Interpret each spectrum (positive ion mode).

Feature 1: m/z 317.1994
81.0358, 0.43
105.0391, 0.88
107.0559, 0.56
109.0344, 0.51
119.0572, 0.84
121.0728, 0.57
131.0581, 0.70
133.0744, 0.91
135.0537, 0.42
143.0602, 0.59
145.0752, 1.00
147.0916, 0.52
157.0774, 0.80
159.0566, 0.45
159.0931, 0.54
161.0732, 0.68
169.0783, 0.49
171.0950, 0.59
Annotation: Formula: undetermined. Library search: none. Retention 84 s.

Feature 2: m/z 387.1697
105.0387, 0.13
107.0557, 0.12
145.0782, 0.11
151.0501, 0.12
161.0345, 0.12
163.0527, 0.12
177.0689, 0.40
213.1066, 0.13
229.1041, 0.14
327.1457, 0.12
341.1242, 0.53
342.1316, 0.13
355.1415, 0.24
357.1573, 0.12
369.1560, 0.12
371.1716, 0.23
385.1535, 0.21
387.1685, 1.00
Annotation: Formula: undetermined. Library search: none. Retention 85 s.

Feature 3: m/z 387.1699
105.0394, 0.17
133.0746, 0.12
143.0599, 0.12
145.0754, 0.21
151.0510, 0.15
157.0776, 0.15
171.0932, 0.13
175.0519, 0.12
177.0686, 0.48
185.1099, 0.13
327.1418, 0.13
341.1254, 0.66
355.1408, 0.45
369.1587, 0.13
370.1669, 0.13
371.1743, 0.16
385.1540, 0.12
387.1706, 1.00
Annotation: Losses from the precursor: H2O to 369.1587. Formula: undetermined. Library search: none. Retention 87 s.

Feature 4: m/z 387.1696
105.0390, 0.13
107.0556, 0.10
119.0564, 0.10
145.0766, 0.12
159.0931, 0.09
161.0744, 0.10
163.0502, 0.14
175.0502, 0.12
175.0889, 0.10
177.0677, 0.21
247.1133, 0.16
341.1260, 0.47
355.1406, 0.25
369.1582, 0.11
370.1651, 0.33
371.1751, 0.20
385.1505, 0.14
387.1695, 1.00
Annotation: Losses from the precursor: H2O to 369.1582, C2H6O to 341.1260. Formula: undetermined. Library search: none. Retention 88 s.

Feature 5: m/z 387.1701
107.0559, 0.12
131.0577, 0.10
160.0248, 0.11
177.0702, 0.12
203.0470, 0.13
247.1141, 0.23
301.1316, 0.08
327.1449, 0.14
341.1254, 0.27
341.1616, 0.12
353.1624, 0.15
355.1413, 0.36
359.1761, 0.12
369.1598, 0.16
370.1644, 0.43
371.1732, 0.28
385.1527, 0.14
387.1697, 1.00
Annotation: Losses from the precursor: H2O to 369.1598. Formula: undetermined. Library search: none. Retention 90 s.

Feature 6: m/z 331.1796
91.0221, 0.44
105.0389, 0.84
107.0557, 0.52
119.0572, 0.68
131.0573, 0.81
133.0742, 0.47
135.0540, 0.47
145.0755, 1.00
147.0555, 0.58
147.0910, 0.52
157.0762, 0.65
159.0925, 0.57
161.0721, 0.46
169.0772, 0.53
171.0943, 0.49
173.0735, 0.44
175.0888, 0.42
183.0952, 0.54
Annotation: Formula: undetermined. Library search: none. Retention 90 s.

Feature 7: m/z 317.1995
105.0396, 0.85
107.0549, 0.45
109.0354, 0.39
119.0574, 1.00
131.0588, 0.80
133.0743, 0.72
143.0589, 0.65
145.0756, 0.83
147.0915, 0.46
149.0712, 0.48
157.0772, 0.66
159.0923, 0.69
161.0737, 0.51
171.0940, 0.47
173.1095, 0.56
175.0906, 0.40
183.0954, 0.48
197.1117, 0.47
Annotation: Formula: undetermined. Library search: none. Retention 91 s.

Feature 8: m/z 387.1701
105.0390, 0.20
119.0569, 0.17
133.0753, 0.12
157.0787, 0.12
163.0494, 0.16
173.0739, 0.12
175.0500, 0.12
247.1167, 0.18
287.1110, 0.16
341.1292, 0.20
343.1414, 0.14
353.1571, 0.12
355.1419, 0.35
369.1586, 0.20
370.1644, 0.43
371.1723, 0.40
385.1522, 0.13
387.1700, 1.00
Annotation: Losses from the precursor: H2O to 369.1586. Formula: undetermined. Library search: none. Retention 92 s.

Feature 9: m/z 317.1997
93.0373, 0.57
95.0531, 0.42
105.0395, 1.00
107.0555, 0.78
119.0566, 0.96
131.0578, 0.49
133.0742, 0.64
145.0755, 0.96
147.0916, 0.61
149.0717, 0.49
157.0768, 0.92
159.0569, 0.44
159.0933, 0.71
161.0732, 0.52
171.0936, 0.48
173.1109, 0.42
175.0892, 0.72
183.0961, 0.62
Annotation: Formula: undetermined. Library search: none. Retention 94 s.

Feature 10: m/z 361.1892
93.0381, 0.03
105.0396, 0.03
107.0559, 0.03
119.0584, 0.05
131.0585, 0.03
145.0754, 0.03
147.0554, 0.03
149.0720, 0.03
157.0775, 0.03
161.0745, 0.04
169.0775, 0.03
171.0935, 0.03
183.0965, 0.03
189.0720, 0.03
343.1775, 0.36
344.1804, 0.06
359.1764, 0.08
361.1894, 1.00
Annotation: Ion formula probably C21H26N2NaO2+. Retention 94 s.
Peak assignments: 119.0584 C5H8N2Na+; 147.0554 C8H7N2O+; 343.1775 C21H24N2NaO+; 361.1894 precursor

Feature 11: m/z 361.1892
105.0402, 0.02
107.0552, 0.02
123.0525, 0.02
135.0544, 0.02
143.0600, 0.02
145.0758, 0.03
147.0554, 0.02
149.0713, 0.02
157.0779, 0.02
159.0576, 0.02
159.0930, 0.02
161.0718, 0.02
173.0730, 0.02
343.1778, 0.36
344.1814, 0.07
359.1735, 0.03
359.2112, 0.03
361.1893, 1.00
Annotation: Ion formula probably C21H26N2NaO2+. Retention 95 s.
Peak assignments: 123.0525 C4H8N2NaO+; 135.0544 C7H7N2O+; 147.0554 C8H7N2O+; 149.0713 C8H9N2O+; 161.0718 C9H9N2O+; 343.1778 C21H24N2NaO+; 361.1893 precursor

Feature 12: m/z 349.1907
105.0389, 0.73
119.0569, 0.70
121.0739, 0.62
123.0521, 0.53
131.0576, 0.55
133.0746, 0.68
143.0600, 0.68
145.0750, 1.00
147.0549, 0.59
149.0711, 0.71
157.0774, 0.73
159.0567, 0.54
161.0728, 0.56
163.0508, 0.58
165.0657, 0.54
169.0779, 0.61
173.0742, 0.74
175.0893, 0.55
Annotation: Ion formula probably C22H25N2O2+. This ion alone may not settle the call. Much of the strong signal is not assigned to this ion. Retention 95 s.

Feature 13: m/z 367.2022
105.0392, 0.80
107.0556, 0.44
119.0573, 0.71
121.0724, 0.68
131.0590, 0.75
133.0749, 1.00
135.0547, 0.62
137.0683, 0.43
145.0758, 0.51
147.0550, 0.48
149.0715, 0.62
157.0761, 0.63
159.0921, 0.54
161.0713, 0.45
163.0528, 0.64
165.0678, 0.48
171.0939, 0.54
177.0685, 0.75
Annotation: Ion C22H27N2O3+, likely [M+H]+ of C22H26N2O3; structure open. Retention 96 s.

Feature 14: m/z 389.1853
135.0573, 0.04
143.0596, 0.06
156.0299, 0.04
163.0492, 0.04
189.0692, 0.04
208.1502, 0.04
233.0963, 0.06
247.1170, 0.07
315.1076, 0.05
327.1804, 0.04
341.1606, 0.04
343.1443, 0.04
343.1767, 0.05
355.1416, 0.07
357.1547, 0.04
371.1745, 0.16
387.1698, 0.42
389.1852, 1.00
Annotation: Ion formula probably C22H26N2NaO3+. This ion alone may not settle the call. Retention 97 s.

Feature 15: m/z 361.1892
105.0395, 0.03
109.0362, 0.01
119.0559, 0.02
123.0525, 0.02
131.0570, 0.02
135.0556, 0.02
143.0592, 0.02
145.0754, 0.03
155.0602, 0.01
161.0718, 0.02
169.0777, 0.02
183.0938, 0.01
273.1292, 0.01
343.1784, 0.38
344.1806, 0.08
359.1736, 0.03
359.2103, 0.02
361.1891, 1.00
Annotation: Ion formula probably C21H26N2NaO2+. Retention 98 s.
Peak assignments: 123.0525 C4H8N2NaO+; 135.0556 C7H7N2O+; 161.0718 C9H9N2O+; 343.1784 C21H24N2NaO+; 361.1891 precursor

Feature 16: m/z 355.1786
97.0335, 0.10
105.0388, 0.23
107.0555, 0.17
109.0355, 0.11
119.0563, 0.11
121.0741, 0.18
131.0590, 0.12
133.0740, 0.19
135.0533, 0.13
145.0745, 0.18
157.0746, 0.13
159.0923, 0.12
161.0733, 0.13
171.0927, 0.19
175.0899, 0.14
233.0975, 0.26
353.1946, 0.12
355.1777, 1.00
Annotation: Formula: undetermined. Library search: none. Retention 99 s.

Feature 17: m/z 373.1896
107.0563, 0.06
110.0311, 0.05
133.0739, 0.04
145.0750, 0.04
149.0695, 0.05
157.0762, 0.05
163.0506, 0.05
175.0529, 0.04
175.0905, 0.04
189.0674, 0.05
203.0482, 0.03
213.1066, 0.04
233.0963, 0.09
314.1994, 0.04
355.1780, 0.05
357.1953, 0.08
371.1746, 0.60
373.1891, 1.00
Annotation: Formula: undetermined. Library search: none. Retention 99 s.

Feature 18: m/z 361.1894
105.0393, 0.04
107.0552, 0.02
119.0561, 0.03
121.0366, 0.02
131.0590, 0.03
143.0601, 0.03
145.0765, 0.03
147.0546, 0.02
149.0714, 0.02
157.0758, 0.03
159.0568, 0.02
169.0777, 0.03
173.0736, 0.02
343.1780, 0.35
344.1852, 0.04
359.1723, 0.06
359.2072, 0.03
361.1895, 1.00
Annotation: Ion formula probably C21H26N2NaO2+. Retention 100 s.
Peak assignments: 121.0366 C4H6N2NaO+; 147.0546 C8H7N2O+; 149.0714 C8H9N2O+; 343.1780 C21H24N2NaO+; 344.1852 C21H25N2NaO+•; 361.1895 precursor

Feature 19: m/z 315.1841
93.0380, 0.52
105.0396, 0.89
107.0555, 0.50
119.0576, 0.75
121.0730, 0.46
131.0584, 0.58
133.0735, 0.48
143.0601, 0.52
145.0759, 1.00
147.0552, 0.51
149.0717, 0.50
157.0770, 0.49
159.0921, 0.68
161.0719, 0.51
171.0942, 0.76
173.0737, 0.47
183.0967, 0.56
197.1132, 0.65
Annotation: Formula: undetermined. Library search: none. Retention 100 s.

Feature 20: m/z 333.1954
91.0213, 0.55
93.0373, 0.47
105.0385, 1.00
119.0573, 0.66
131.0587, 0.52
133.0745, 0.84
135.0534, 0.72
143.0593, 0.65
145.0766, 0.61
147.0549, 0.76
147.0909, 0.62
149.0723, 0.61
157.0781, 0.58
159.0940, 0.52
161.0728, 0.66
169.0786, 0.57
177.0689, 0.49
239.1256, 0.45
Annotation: By mass alone: 147.0549 C8H7N2O+. Formula: undetermined. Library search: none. Retention 101 s.

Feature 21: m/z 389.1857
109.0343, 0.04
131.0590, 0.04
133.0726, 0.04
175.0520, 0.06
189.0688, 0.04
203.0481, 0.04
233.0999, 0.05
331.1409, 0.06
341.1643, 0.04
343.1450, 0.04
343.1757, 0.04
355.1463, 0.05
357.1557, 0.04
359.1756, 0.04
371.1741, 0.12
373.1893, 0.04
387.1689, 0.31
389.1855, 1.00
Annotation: Losses from the precursor: H2O to 371.1741, CH2O to 359.1756. Formula candidates: C16H29N4O5S+ (55% of fragment height). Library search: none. Retention 101 s.

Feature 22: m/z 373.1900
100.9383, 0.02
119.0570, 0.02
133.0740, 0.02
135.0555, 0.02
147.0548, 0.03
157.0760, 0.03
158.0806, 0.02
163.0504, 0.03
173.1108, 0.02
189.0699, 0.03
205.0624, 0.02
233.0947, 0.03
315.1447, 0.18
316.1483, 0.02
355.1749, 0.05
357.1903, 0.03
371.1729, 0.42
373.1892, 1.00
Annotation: By mass alone: 147.0548 C8H7N2O+. Formula: undetermined. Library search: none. Retention 102 s.

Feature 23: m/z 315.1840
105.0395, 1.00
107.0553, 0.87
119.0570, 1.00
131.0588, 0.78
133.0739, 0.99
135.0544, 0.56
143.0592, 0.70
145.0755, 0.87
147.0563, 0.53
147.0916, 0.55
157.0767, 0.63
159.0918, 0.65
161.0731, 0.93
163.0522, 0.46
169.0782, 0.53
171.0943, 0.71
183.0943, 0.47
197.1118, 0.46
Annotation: Formula: undetermined. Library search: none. Retention 102 s.

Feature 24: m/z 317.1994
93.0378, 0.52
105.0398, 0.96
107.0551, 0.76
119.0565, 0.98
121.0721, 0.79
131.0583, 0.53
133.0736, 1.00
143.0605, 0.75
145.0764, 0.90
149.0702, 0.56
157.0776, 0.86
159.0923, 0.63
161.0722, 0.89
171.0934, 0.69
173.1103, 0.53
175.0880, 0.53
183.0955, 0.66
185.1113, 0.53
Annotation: Formula: undetermined. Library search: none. Retention 105 s.

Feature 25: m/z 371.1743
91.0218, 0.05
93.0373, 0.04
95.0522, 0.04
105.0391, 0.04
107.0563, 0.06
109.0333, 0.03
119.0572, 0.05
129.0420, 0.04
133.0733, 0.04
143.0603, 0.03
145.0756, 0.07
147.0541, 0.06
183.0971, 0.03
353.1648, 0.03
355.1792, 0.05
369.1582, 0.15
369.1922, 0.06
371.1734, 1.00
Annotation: Formula: undetermined. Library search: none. Retention 106 s.

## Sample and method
Organism or sample type: Lobophytum sp.
MS platform: maXis
Material: soft coral extract
Data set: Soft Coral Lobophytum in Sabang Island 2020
